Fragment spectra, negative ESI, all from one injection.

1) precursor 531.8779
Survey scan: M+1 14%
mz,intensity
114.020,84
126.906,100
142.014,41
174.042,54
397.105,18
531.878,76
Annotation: No confident match or formula. Elutes at 6.0 min.

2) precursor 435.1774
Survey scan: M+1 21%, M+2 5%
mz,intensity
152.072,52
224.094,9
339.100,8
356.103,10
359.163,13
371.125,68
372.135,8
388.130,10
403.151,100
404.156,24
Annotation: Precursor loses CH4O to 403.151. Elutes at 6.4 min.

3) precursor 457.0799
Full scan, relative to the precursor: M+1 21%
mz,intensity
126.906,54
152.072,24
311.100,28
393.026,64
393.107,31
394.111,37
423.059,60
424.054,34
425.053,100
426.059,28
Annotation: Precursor loses CH4O to 425.053. Elutes at 6.4 min.

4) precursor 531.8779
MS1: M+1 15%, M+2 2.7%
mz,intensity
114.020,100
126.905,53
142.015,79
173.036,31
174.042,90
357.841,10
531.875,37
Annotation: Unassigned. Elutes at 6.1 min.

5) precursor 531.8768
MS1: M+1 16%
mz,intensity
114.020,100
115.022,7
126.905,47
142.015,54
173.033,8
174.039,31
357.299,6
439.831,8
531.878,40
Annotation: No annotation. Elutes at 6.1 min.

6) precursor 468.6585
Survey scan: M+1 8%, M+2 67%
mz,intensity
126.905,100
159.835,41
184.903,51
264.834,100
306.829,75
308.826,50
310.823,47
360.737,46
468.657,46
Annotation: Reads as inorganic or metal-containing ion. Estimated probability 0.80. Elutes at 5.8 min.

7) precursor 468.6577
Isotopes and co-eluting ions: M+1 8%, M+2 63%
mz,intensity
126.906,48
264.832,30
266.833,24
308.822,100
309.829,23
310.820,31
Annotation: Reads as inorganic or metal-containing ion. Estimated probability 0.80. Elutes at 5.8 min.

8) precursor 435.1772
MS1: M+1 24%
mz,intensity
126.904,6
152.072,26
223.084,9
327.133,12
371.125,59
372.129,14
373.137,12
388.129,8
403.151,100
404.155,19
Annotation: Precursor loses CH4O to 403.151. Elutes at 6.4 min.

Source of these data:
Sample origin: Asparagopsis taxiformis
Mass spectrometer: Bruker timsTOF
This injection: time: Summer; sampling year: 2022; material: gametophyte thalli; temp: 30; sample source: sample
Data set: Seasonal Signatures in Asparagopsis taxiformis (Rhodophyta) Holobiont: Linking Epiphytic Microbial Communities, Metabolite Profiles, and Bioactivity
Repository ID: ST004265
